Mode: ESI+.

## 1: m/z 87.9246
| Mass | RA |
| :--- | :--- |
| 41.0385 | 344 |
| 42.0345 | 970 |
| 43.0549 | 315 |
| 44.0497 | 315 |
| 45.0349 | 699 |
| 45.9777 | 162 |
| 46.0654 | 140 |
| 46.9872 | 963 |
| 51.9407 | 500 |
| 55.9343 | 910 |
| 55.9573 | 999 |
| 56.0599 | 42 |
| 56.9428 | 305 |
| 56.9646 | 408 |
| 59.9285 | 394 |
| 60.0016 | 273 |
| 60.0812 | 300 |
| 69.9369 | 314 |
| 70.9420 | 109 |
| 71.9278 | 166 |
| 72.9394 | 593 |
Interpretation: Reads as inorganic or metal-containing ion. Estimated probability 0.80.

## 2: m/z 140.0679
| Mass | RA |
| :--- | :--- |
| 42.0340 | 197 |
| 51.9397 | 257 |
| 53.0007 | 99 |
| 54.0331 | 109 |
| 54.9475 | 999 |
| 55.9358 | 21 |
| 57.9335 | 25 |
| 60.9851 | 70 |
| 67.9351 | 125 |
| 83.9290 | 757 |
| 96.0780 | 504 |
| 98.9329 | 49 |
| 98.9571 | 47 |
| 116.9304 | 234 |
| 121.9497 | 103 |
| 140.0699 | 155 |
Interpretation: Ion formula probably C5H11NNaO2+. This spectrum alone may not be enough to confirm it. Much of the strong signal is not assigned to this ion.

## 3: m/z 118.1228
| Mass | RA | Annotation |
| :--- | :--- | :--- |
| 44.0502 | 433 | C2H6N+ (C4H10O lost) |
| 45.0344 | 250 | C2H5O+ (C4H11N lost) |
| 46.0657 | 96 | C2H8N+ (C4H8O lost) |
| 55.9348 | 24 |  |
| 58.0657 | 692 | C3H8N+ (C3H8O lost) |
| 59.0734 | 999 |  |
| 67.9347 | 26 |  |
| 71.9300 | 36 |  |
| 72.0812 | 473 | C4H10N+ (C2H6O lost) |
| 72.9371 | 164 |  |
| 73.9378 | 27 |  |
| 74.0964 | 87 | C4H12N+ (C2H4O lost) |
| 88.0753 | 21 |  |
| 91.0542 | 25 |  |
| 100.1121 | 275 | C6H14N+ (H2O lost) |
| 118.1226 | 139 | precursor |
Interpretation: [M+H]+ of C6H15NO, probably N,N-Diethylethanolamine, CCN(CC)CCO. Likely class: Organonitrogen compounds. Estimated probability 0.80.
Ranked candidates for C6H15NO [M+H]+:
- N,N-Diethylethanolamine, CCN(CC)CCO, p=0.80
- none of these, p=0.20

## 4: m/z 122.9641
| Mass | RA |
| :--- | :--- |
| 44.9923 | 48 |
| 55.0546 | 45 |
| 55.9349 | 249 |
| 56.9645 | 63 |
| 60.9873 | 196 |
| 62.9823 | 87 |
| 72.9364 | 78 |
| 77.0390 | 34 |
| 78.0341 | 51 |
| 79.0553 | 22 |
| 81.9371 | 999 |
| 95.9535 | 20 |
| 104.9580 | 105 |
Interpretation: Reads as inorganic or metal-containing ion. Estimated probability 0.80.

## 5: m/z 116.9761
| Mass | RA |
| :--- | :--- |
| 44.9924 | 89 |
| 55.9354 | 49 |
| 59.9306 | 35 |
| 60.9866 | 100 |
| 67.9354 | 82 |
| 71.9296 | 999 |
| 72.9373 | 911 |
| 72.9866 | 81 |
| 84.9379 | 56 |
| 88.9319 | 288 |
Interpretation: Reads as inorganic or metal-containing ion. Estimated probability 0.80.

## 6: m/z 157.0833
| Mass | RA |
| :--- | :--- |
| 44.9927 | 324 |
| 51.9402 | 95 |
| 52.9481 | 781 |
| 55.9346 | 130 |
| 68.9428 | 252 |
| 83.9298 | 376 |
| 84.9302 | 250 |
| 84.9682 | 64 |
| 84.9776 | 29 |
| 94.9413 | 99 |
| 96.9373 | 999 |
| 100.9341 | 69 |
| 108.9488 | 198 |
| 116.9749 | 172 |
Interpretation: Reads as inorganic or metal-containing ion. Estimated probability 0.80.

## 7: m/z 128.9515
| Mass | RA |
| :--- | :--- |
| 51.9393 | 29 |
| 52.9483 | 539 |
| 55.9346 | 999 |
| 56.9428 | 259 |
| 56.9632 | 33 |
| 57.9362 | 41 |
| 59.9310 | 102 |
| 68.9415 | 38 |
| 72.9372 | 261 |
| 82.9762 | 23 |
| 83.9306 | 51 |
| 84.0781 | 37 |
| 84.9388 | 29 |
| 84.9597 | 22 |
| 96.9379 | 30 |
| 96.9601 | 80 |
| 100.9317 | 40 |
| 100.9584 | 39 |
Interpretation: Reads as inorganic or metal-containing ion. Estimated probability 0.80.

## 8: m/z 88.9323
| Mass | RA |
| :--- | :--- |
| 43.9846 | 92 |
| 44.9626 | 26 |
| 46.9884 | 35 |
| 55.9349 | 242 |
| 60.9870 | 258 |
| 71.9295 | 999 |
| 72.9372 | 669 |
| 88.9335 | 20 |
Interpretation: Reads as inorganic or metal-containing ion. Estimated probability 0.80.

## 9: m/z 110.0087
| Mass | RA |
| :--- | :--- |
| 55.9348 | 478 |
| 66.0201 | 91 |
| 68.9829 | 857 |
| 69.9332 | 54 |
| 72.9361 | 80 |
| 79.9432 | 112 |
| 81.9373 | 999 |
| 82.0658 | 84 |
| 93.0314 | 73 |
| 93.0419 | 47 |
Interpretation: Reads as inorganic or metal-containing ion. Estimated probability 0.80.

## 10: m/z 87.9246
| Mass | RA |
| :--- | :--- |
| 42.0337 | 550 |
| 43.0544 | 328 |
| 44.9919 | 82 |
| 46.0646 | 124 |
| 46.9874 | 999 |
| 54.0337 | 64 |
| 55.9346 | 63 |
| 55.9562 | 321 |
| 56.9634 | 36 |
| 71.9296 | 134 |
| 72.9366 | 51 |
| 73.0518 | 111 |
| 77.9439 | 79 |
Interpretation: Not annotated.

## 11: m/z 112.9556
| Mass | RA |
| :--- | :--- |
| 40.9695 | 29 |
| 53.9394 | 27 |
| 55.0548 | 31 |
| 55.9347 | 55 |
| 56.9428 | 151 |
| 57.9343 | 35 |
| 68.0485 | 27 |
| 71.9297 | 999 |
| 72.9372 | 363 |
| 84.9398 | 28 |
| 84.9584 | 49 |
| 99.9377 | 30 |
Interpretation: Reads as inorganic or metal-containing ion. Estimated probability 0.80.

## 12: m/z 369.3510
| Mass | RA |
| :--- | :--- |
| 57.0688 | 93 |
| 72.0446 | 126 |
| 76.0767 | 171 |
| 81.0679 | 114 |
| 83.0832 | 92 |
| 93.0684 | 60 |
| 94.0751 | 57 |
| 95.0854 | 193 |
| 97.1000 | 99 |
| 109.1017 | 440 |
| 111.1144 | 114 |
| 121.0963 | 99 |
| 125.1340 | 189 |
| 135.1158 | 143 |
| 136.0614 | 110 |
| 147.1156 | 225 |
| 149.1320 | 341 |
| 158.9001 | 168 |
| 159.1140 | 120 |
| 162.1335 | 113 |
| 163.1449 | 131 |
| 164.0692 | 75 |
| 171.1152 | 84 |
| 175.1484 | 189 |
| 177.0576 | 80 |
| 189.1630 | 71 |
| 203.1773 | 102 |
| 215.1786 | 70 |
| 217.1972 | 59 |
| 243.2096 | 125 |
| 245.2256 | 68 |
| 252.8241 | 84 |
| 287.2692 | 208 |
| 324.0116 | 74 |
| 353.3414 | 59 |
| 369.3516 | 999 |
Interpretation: Ion formula C27H45+; adduct and structure open.

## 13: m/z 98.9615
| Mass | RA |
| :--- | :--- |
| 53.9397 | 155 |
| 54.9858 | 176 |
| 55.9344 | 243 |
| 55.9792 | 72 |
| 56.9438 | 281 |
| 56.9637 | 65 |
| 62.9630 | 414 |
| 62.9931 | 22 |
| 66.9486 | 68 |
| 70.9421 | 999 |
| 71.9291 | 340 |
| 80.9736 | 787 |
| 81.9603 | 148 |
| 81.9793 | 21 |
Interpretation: Reads as inorganic or metal-containing ion. Estimated probability 0.80.

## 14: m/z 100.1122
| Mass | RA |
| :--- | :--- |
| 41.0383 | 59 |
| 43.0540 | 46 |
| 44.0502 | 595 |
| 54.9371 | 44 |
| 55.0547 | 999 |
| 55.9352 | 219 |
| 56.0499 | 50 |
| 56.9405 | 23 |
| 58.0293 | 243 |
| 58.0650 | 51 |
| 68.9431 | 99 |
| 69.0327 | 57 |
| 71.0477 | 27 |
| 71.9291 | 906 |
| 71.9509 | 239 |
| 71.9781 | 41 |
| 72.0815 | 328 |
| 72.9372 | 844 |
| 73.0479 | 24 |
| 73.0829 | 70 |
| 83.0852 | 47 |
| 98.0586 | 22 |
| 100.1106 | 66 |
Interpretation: C6H14N+; most likely C6H13N as [M+H]+. No structure assigned.

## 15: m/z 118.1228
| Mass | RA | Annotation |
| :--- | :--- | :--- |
| 44.0503 | 487 | C2H6N+ (C4H10O lost) |
| 45.0345 | 197 |  |
| 46.0653 | 30 |  |
| 58.0656 | 748 | C3H8N+ (C3H8O lost) |
| 59.0736 | 999 |  |
| 68.9419 | 24 |  |
| 71.9296 | 33 |  |
| 72.0818 | 229 |  |
| 72.9373 | 104 |  |
| 73.9370 | 23 |  |
| 73.9898 | 22 |  |
| 74.0974 | 202 |  |
| 100.1124 | 237 | C6H14N+ (H2O lost) |
| 118.1215 | 92 | precursor |
Interpretation: [M+H]+ of C6H15NO, probably N,N-Diethylethanolamine, CCN(CC)CCO. Likely class: Organonitrogen compounds. Estimated probability 0.80.
Ranked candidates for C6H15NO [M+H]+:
- N,N-Diethylethanolamine, CCN(CC)CCO, p=0.80
- none of these, p=0.20

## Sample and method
Source: Homo sapiens
Acquired on: 6545 Q-TOF LC/MS
Study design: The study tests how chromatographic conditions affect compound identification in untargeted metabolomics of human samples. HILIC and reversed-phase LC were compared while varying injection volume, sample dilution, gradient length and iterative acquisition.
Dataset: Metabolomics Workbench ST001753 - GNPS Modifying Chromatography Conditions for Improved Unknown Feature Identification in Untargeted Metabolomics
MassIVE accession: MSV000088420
